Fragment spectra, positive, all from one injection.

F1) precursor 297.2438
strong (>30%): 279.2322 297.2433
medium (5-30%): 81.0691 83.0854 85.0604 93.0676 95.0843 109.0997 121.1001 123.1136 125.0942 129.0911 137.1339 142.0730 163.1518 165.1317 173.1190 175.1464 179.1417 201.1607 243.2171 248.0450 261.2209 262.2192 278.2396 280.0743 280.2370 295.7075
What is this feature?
Composition C18H33O3+; not identified further. May be an in-source fragment. Retention time: 6.2 min.

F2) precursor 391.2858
strong (>30%): 337.2543 355.2645 [C24H35O2+ (2 H2O lost)] 373.2742 [C24H37O3+ (H2O lost)]
medium (5-30%): 109.0994 133.1004 [C10H13+] 159.1145 175.1456 185.1323 [C14H17+] 227.1766 247.1695 [C16H23O2+] 319.2469 356.2665 357.2696 374.2786 391.2841 [precursor]
weak (<5%): 145.0989 151.1115 155.0848 163.1497 191.1422 197.1314 199.1455 239.1821 249.1820 295.2386 338.2540 353.2548 373.2235
Annotation?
Composition C24H39O4+; not identified further. Class: Steroids and steroid derivatives. This scan alone may not settle the call. Retention time: 6.2 min.

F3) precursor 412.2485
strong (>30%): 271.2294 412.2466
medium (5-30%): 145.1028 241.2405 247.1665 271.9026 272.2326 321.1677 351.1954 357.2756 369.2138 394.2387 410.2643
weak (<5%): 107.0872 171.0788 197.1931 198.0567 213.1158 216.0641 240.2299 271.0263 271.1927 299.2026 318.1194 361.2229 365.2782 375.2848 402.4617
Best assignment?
Tentative composition C18H39NO7P+. Retention time: 6.2 min.

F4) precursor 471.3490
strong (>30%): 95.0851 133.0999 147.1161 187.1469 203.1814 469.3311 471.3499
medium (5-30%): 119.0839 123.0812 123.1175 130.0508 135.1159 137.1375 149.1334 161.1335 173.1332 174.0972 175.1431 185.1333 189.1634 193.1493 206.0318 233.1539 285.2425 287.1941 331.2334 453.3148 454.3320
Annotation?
Small ions: 173.1332 C13H17+, 147.1161 C11H15+, 135.1159 C10H15+, 123.1175 C9H15+, 123.0812 C8H11O+, 95.0851 C7H11+. Formula: undetermined. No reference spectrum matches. Retention time: 6.3 min.

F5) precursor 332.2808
strong (>30%): 279.2326 [C18H31O2+ (2 H2O + NH3 lost)] 297.2419 [C18H33O3+ (H2O + NH3 lost)] 315.2516 [C18H35O4+ (NH3 lost)]
medium (5-30%): 95.0827 99.0759 107.0846 [C8H11+] 109.0999 135.1132 137.1324 [C10H17+] 149.1255 155.1052 161.1346 165.1303 169.1219 [C10H17O2+] 173.1196 209.1539 243.2088 261.2242 262.2255 270.1439 279.1993 280.2343 295.2263 298.2491 317.6686 320.1729 329.1857 332.2802 [precursor]
Annotation?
Tentative composition C18H38NO4+. Retention time: 6.2 min.

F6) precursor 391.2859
strong (>30%): 337.2531 [C24H33O+ (3 H2O lost)] 355.2638 [C24H35O2+ (2 H2O lost)] 373.2764
medium (5-30%): 95.0834 121.1006 [C9H13+] 135.0813 157.1023 159.1177 161.1289 165.1263 [C11H17O+] 173.1321 [C13H17+] 199.1486 [C15H19+] 203.1481 209.1294 223.1477 225.1605 227.1452 319.2417 [C24H31+ (H8O4 lost)] 356.2694 357.2732 374.2836 391.2857 [precursor]
weak (<5%): 119.0848 [C9H11+] 145.1020 169.0976 191.1418 [C13H19O+] 210.1359 213.1698
Which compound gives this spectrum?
Composition C24H39O4+; not identified further. This scan alone may not settle the call. Retention time: 6.2 min.
Chance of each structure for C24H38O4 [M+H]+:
- 3a,7k-chenodeoxy-cholic-acid, CC(CCC(=O)O)C1CCC2C3C(=O)CC4CC(O)CCC4(C)C3CCC12C (0.06)
- 3beta-Hydroxy-11-oxo-5beta-cholan-24-oic Acid, CC(CCC(=O)O)C1CCC2C3CCC4CC(O)CCC4(C)C3C(=O)CC12C (0.05)
- 12alpha-hydroxy-3-oxo-5beta-cholan-24-oate, CC(CCC(=O)O)C1CCC2C3CCC4CC(=O)CCC4(C)C3CC(O)C12C (0.04)
- other (0.85)

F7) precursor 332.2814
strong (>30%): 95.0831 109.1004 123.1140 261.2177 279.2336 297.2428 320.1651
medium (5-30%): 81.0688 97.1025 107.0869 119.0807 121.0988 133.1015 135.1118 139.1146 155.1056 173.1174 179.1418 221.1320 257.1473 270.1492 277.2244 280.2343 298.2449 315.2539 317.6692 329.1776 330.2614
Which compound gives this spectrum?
Composition C18H38NO4+; not identified further. This scan alone may not settle the call. Retention time: 6.2 min.

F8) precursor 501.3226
strong (>30%): 455.3158 [C29H43O4+ (CH2O2 lost)] 483.3099 [C30H43O5+ (H2O lost)] 501.3228 [precursor]
medium (5-30%): 133.1016 [C10H13+] 145.1012 [C11H13+] 147.1165 [C11H15+] 149.0950 [C10H13O+] 157.0983 165.1311 171.1189 173.1327 [C13H17+] 175.1485 [C13H19+] 185.1311 201.1632 [C15H21+] 213.1725 231.1398 233.1553 419.2889 437.3104 439.3184 [C29H43O3+ (CH2O3 lost)] 447.2805 456.3203 465.3031 466.3151 484.3214 485.3245 487.3449 499.3422
Annotation?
Composition C30H45O6+; not identified further. This scan alone may not settle the call. Retention time: 6.2 min.

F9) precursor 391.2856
strong (>30%): 309.2617 355.2645 [C24H35O2+ (2 H2O lost)] 373.2745 [C24H37O3+ (H2O lost)] 391.2822 [precursor]
medium (5-30%): 133.0985 145.1007 [C11H13+] 147.1161 [C11H15+] 149.1319 [C11H17+] 159.1142 161.1321 [C12H17+] 163.1495 183.1207 199.1474 [C15H19+] 201.1662 203.1782 [C15H23+] 215.1809 227.1807 245.1551 253.1958 255.1727 310.2620 319.2400 [C24H31+ (H8O4 lost)] 327.2700 337.2551 356.2622 374.2806
weak (<5%): 171.1210 338.2582
What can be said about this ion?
Tentatively 12-Ketolithocholic acid, CC(CCC(=O)O)C1CCC2C3CCC4CC(O)CCC4(C)C3CC(=O)C12C (C24H38O4, [M+H]+). Class: Steroids and steroid derivatives. Retention time: 6.3 min.
Chance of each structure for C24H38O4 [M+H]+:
- 12-Ketolithocholic acid, CC(CCC(=O)O)C1CCC2C3CCC4CC(O)CCC4(C)C3CC(=O)C12C (0.52)
- CC(CCC(=O)O)C1CCC2C3CCC4CCCCC4(C)C3C(=O)C(O)C12C (0.07)
- 3beta-Hydroxy-11-oxo-5beta-cholan-24-oic Acid, CC(CCC(=O)O)C1CCC2C3CCC4CC(O)CCC4(C)C3C(=O)CC12C (0.04)
- 3a,7k-chenodeoxy-cholic-acid, CC(CCC(=O)O)C1CCC2C3C(=O)CC4CC(O)CCC4(C)C3CCC12C (0.04)
- 7beta-Hydroxy-12-oxo-5beta-cholan-24-oic Acid, CC(CCC(=O)O)C1CCC2C3C(O)CC4CCCCC4(C)C3CC(=O)C12C (0.04)
- other (0.29)

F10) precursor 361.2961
strong (>30%): 279.2327 [C18H31O2+ (C2H10O3 lost)] 297.2434 [C18H33O3+ (C2H8O2 lost)]
medium (5-30%): 81.0680 93.0697 [C7H9+] 95.0840 97.0638 [C6H9O+] 107.0848 [C8H11+] 121.1029 123.1137 125.0947 133.1002 [C10H13+] 137.1311 138.1326 139.1096 173.1183 177.1384 189.1007 223.0999 225.1936 243.2158 260.8901 261.2184 298.2475 325.2499 325.2773 332.1924 343.2834 [C20H39O4+ (H2O lost)] 359.2809
What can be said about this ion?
Tentative composition C20H41O5+. Retention time: 6.3 min.
Chance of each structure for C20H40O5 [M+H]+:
- ethyl 9,10,18-trihydroxyoctadecanoate, CCOC(=O)CCCCCCCC(O)C(O)CCCCCCCCO (0.21)
- 12-ethoxy-9,13-dihydroxyoctadecanoic acid, CCCCCC(O)C(CCC(O)CCCCCCCC(=O)O)OCC (0.17)
- ethyl 2,2,3-trihydroxyoctadecanoate, CCCCCCCCCCCCCCCC(O)C(O)(O)C(=O)OCC (0.05)
- ethyl 9,10,12-trihydroxyoctadecanoate, CCCCCCC(O)CC(O)C(O)CCCCCCCC(=O)OCC (0.04)
- methyl 9,13-dihydroxy-12-methoxyoctadecanoate, CCCCCC(O)C(CCC(O)CCCCCCCC(=O)OC)OC (0.03)
- other (0.50)

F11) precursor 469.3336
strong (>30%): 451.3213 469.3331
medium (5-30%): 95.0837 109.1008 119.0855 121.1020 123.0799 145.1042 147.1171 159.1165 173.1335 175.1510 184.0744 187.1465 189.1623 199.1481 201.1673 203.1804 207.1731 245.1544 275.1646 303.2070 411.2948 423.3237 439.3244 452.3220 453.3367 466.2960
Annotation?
Neutral losses: H2O to 451.3213. Small ions: 159.1165 C12H15+, 147.1171 C11H15+, 119.0855 C9H11+, 109.1008 C8H13+. Formula: undetermined. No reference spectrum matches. Retention time: 6.2 min.

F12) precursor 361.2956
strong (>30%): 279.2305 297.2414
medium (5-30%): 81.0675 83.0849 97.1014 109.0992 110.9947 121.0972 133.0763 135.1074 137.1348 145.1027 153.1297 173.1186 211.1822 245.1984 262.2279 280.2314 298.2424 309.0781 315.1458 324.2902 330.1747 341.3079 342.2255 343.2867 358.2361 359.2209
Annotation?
Tentative composition C20H41O5+. Some main peaks are unassigned, so the spectrum may be mixed. Retention time: 6.3 min.

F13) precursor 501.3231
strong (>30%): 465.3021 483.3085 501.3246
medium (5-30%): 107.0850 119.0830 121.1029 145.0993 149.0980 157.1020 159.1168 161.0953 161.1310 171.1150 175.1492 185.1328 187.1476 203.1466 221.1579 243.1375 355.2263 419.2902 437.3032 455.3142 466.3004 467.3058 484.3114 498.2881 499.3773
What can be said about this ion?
Neutral losses: 2 H2O to 465.3021, CH2O2 to 455.3142. Small ions: 159.1168 C12H15+, 107.0850 C8H11+. Formula: undetermined. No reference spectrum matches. Retention time: 6.2 min.

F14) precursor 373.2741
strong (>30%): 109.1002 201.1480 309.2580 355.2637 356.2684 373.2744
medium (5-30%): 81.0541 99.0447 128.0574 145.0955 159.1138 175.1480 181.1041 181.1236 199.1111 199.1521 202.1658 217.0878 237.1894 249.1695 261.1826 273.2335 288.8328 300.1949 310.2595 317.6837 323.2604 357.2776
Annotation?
Composition C24H37O3+; not identified further. May be an in-source fragment. Retention time: 6.3 min.

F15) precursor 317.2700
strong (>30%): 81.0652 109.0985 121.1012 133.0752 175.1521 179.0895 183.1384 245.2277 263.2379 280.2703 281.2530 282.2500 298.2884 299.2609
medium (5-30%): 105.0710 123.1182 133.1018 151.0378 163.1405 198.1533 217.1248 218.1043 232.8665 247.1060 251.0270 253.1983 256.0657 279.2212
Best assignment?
Tentative composition C18H37O4+. Retention time: 6.3 min.

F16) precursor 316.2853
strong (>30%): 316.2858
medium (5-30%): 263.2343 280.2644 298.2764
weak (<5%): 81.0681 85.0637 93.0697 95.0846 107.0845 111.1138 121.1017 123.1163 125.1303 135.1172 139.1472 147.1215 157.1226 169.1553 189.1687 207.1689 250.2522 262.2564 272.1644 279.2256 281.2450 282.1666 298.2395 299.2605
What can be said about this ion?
Composition C18H38NO3+; not identified further. Retention time: 6.3 min.

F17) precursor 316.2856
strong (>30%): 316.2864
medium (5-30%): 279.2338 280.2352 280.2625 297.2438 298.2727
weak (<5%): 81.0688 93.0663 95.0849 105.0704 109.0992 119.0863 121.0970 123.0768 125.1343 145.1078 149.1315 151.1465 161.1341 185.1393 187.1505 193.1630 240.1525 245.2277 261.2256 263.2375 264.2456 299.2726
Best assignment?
Composition C18H38NO3+; not identified further. Retention time: 6.2 min.

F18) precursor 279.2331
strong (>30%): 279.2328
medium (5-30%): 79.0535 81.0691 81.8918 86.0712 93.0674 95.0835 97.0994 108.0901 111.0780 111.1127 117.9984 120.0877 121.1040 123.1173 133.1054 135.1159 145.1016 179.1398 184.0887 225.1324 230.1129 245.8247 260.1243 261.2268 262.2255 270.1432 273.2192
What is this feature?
Tentative composition C18H31O2+. May be an in-source fragment. Retention time: 6.2 min.

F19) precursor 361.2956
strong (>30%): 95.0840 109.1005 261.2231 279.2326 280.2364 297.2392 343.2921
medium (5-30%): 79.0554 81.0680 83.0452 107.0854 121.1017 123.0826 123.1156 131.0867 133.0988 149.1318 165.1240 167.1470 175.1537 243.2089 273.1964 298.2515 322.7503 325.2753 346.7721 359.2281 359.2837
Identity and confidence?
Tentative composition C20H41O5+. Retention time: 6.2 min.

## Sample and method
Organism: Mus musculus
MS platform: maXis
Treatment: normal chow diet
Health: no IgA
Antibiotics: none
Method: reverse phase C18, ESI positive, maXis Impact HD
Strain: C57Bl/6
Extract: ethanol-water (9:1)
Material: feces
Time: 11 months
Genotype: Iga knockout
Project: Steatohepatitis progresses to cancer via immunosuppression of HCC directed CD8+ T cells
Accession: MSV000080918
